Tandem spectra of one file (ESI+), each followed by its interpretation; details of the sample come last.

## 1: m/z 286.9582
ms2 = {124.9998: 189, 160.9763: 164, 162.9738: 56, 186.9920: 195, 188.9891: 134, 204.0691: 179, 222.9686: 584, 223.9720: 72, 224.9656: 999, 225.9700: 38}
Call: Reads as inorganic or metal-containing ion. Retention time: 29.3 min.

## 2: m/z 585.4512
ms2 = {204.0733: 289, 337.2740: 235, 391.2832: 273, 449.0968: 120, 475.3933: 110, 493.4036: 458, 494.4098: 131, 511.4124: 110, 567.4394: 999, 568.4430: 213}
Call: Ion C37H61O5+, likely [M+H]+ of C37H60O5; structure open. A better scan would help confirm this. Retention time: 28.9 min.
Peaks: 337.2740 = C21H37O3+; 391.2832 = C24H39O4+; 475.3933 = C34H51O+; 493.4036 = C34H53O2+ loss of C3H8O3; 567.4394 = C37H59O4+ loss of H2O

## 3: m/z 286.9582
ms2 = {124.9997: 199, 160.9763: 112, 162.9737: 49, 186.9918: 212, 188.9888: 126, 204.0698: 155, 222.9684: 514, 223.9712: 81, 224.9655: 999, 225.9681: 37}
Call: Reads as inorganic or metal-containing ion. Retention time: 29.5 min.

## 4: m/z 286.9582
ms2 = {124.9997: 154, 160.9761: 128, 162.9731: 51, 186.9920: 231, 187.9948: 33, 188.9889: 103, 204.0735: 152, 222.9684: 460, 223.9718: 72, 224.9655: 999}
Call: Tentative composition C6H13Cl3O4P+. The selected precursor is its M+2 isotope peak. Retention time: 29.1 min.

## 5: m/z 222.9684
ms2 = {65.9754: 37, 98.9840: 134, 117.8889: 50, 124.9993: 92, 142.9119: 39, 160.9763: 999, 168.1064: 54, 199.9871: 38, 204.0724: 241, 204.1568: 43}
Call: Tentatively Bis(2-chloroethyl) phosphate, O=P(O)(OCCCl)OCCCl or a related isomer (C4H9Cl2O4P, [M+H]+). A better scan would help confirm this. Retention time: 29.1 min.
Ranked candidates for C4H9Cl2O4P [M+H]+: Bis(2-chloroethyl) phosphate, O=P(O)(OCCCl)OCCCl (0.27); not listed (0.73)

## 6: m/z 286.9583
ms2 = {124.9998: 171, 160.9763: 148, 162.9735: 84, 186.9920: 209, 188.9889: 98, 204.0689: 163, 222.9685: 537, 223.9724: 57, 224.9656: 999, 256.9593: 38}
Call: Ion formula C6H13Cl3O4P+; adduct and structure open. The selected precursor is its M+2 isotope peak. Retention time: 28.8 min.

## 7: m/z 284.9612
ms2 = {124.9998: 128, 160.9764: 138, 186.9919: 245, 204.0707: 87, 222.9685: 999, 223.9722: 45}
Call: Tentatively Tris(2-chloroethyl) phosphate, O=P(OCCCl)(OCCCl)OCCCl or a related isomer (C6H12Cl3O4P, [M+H]+). Likely class: Organic phosphoric acids and derivatives. Retention time: 28.3 min.
Ranked candidates for C6H12Cl3O4P [M+H]+: Tris(2-chloroethyl) phosphate, O=P(OCCCl)(OCCCl)OCCCl (0.43); not listed (0.57)

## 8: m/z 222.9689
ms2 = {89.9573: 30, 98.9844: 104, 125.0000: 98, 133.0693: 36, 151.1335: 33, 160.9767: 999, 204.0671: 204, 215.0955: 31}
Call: Tentative composition C4H10Cl2O4P+. May be an in-source fragment. Retention time: 28.1 min.

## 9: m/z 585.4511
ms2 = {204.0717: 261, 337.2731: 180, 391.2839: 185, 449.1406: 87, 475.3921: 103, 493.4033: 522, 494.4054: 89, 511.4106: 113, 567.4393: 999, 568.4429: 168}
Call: Losses from the precursor: H2O to 567.4393. Tentative formulas, best first: C37H61O5+ (45% of fragment height). Under C37H61O5+: main product ions: 567.4393 C37H59O4+, 493.4033 C34H53O2+, 475.3921 C34H51O+, 391.2839 C24H39O4+, 337.2731 C21H37O3+. Retention time: 28.1 min.

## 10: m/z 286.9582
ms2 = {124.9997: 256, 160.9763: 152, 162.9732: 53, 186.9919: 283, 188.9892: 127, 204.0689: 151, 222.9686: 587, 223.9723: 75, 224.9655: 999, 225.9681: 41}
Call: Tentative composition C6H13Cl3O4P+. The selected precursor is its M+2 isotope peak. Retention time: 28.6 min.

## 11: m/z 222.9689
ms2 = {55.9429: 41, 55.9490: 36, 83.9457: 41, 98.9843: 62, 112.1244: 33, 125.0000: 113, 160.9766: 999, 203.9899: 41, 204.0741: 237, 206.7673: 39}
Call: Tentative composition C4H10Cl2O4P+. A better scan would help confirm this. Retention time: 29.0 min.

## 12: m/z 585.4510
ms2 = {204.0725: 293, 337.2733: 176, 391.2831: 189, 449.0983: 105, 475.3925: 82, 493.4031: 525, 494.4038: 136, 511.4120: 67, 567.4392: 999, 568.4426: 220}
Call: Ion C37H61O5+, likely [M+H]+ of C37H60O5; structure open. A better scan would help confirm this. Retention time: 28.8 min.
Peaks: 337.2733 = C21H37O3+; 391.2831 = C24H39O4+; 475.3925 = C34H51O+; 493.4031 = C34H53O2+ loss of C3H8O3; 567.4392 = C37H59O4+ loss of H2O

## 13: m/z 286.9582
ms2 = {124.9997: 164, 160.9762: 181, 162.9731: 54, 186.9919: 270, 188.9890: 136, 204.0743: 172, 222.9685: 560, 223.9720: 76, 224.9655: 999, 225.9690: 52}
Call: Reads as inorganic or metal-containing ion. Retention time: 29.2 min.

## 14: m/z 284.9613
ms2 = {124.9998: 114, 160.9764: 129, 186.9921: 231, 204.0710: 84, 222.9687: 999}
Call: Tentatively Tris(2-chloroethyl) phosphate, O=P(OCCCl)(OCCCl)OCCCl or a related isomer (C6H12Cl3O4P, [M+H]+). Likely class: Organic phosphoric acids and derivatives. Retention time: 28.5 min.
Ranked candidates for C6H12Cl3O4P [M+H]+: Tris(2-chloroethyl) phosphate, O=P(OCCCl)(OCCCl)OCCCl (0.43); not listed (0.57)

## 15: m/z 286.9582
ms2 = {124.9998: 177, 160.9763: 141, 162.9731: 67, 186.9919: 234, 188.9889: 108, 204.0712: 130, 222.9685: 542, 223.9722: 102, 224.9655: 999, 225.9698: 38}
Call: Reads as inorganic or metal-containing ion. Retention time: 28.2 min.

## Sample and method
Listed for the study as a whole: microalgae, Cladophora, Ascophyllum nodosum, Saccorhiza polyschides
MS platform: LTQ Orbitrap
Sample metadata: extract: ethyl acetate; material: microalgal culture extract; strain: CCAP 66-1A
Title: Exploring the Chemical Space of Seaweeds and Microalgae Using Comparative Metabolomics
